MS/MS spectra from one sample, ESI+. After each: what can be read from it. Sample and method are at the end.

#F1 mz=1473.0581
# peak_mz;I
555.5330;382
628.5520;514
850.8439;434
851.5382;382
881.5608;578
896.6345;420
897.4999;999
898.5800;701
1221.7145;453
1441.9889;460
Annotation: Best ion formula, uncertain: C81H152NO17P2+. A better scan would help confirm this. Much of the strong signal is not assigned to this ion. Elutes at 67.0 min.

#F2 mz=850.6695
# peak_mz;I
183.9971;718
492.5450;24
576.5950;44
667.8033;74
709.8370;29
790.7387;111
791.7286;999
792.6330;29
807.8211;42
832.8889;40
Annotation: Best ion formula, uncertain: C50H93NO7P+. Much of the strong signal is not assigned to this ion. Elutes at 67.1 min.

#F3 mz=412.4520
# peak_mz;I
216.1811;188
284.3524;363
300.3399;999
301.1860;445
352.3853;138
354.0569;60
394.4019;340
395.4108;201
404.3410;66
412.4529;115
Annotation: The ion is C27H58NO+. A better scan would help confirm this. Much of the strong signal is not assigned to this ion. Elutes at 67.1 min.

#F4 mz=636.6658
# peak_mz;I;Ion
97.1011;28;
111.1169;15;
268.3005;999;C18H38N+
286.3109;131;C18H40NO+
296.2954;36;
324.3267;11;
352.3585;53;C23H46NO+
368.3895;298;C24H50NO+
618.6562;460;C42H84NO+
636.6636;79;C42H86NO2+ (precursor)
Annotation: Tentatively N-[(2S,3R)-3-hydroxyoctadecan-2-yl]tetracosanamide, CCCCCCCCCCCCCCCCCCCCCCCC(=O)NC(C)C(O)CCCCCCCCCCCCCCC or a related isomer (C42H85NO2, [M+H]+). Elutes at 67.1 min.
Chance of each structure for C42H85NO2 [M+H]+: N-[(2S,3R)-3-hydroxyoctadecan-2-yl]tetracosanamide, CCCCCCCCCCCCCCCCCCCCCCCC(=O)NC(C)C(O)CCCCCCCCCCCCCCC (0.53) | N-(1-hydroxyoctadecan-2-yl)tetracosanamide, CCCCCCCCCCCCCCCCCCCCCCCC(=O)NC(CO)CCCCCCCCCCCCCCCC (0.05) | none of these (0.42)

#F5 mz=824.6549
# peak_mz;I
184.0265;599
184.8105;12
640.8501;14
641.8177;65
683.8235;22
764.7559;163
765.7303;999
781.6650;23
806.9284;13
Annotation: Best ion formula, uncertain: C48H91NO7P+. Much of the strong signal is not assigned to this ion. Elutes at 67.3 min.

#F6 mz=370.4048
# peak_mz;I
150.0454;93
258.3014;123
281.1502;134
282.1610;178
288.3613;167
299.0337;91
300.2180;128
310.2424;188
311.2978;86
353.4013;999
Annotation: Best ion formula, uncertain: C24H52NO+. Elutes at 67.5 min.

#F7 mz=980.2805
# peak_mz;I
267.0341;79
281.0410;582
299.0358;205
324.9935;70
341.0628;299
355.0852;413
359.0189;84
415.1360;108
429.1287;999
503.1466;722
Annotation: Likely siloxane background ion. A better scan would help confirm this. Elutes at 67.5 min.

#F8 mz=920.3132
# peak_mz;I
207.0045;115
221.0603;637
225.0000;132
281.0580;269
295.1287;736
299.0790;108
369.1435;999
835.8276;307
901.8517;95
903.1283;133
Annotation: Likely siloxane background ion. A better scan would help confirm this. Elutes at 67.5 min.

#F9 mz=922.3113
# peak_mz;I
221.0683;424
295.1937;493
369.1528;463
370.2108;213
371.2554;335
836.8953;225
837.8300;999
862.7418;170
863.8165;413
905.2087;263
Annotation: Likely siloxane background ion. A better scan would help confirm this. Elutes at 67.6 min.

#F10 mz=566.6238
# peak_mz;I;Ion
97.1012;669;C7H13+
111.1170;454;C8H15+
125.1328;340;C9H17+
267.2688;651;C18H35O+
282.3165;203;C19H40N+
300.3278;243;C19H42NO+
352.3582;467;
370.3690;605;
520.5820;541;C36H74N+
566.6295;999;C38H80NO+ (precursor)
Annotation: Likely formula C38H79NO ([M+H]+, ion C38H80NO+). Elutes at 67.6 min.
Chance of each structure for C38H79NO [M+H]+: CCCCCCCCCCCCCCCCCCC[NH+]([O-])CCCCCCCCCCCCCCCCCCC (in silico) (0.11) | none of these (0.89)

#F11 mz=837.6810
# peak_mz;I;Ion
146.9823;117;C2H5NaO4P+
184.0739;69;
614.6245;26;
632.6359;22;
653.5961;15;
654.6169;999;
778.6093;368;C44H86NNaO6P+
837.6849;26;C47H95N2NaO6P+ (precursor)
Annotation: Likely the lipid SM 42:1;O2 (C47H95N2O6P, [M+Na]+). Elutes at 67.7 min.

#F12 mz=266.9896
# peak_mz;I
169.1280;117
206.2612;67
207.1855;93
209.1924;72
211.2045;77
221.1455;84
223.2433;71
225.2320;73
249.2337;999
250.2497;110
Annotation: Likely inorganic or metal-containing ion. A better scan would help confirm this. Elutes at 67.7 min.

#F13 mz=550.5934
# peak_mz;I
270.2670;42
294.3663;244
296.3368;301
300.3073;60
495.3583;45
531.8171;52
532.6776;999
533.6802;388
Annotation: Best ion formula, uncertain: C37H76NO+. A better scan would help confirm this. Elutes at 68.0 min.

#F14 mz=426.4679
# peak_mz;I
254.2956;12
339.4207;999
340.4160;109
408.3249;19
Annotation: The ion is C28H60NO+. A better scan would help confirm this. Much of the strong signal is not assigned to this ion. Elutes at 68.3 min.

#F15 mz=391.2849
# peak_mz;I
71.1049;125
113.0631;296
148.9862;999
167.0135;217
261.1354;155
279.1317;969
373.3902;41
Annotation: Best ion formula, uncertain: C24H39O4+. A better scan would help confirm this. Much of the strong signal is not assigned to this ion. Elutes at 68.4 min.

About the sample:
Species: Homo sapiens
Acquired on: LTQ Orbitrap Velos
Treatment: icMERS-CoV infection
Time: 48 h
Material: primary lung fibroblasts
Method: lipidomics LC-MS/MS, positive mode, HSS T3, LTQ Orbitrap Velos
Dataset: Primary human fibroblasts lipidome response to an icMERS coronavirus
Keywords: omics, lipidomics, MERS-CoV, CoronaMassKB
